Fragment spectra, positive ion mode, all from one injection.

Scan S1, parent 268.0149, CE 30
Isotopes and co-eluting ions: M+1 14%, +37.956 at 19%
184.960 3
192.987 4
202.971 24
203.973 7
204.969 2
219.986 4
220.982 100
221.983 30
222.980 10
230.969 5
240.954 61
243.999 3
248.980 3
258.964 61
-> Reads as inorganic or metal-containing ion. Confidence 0.80. RT = 0.7 min

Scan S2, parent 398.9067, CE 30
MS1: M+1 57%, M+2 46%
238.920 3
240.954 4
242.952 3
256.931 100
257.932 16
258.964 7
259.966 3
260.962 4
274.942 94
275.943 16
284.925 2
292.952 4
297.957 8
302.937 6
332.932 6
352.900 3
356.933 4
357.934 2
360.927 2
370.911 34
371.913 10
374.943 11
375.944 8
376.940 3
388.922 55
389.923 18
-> Reads as inorganic or metal-containing ion. Confidence 0.80. RT = 0.7 min

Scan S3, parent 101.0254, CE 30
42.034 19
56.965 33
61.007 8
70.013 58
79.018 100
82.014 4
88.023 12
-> No confident formula. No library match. RT = 0.7 min

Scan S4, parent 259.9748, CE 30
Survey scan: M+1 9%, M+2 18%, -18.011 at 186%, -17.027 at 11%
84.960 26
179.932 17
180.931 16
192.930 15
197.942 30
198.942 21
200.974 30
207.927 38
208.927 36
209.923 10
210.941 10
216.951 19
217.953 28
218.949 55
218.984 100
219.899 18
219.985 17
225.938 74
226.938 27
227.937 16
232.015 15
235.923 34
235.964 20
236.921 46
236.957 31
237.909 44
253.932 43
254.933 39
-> Reads as inorganic or metal-containing ion. Confidence 0.65. RT = 0.7 min

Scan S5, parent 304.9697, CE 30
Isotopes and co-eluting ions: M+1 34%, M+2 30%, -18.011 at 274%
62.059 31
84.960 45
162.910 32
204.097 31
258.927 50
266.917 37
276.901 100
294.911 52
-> Reads as inorganic or metal-containing ion. Confidence 0.65. RT = 0.7 min

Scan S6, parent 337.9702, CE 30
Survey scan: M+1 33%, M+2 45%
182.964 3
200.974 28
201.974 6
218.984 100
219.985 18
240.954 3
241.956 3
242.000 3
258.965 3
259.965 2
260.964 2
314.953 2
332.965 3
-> Reads as inorganic or metal-containing ion. Confidence 0.80. RT = 0.7 min

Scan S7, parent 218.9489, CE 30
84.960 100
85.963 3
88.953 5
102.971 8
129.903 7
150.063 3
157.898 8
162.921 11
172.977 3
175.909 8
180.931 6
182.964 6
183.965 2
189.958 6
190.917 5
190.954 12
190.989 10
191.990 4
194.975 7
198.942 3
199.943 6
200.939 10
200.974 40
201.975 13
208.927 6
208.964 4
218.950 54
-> Reads as inorganic or metal-containing ion. Confidence 0.65. The spectrum may be mixed. RT = 0.7 min

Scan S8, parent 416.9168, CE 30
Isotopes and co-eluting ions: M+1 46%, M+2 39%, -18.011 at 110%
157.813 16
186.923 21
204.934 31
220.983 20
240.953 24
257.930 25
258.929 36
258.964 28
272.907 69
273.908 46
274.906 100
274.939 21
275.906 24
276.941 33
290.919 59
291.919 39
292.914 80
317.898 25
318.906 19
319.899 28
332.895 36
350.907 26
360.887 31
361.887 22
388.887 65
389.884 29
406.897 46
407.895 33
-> Reads as inorganic or metal-containing ion. Confidence 0.65. RT = 0.7 min

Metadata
Acquired on: Thermo Orbitrap Exploris 120
Study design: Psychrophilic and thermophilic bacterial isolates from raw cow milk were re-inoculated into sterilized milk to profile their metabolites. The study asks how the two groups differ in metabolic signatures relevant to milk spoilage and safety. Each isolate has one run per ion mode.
Sample metadata: treatment: thermophilic isolate inoculated, 55 C for 48 hours; group: thermophile; method: positive ion mode; strain: isolate DR1; material: sterilized milk culture
Title: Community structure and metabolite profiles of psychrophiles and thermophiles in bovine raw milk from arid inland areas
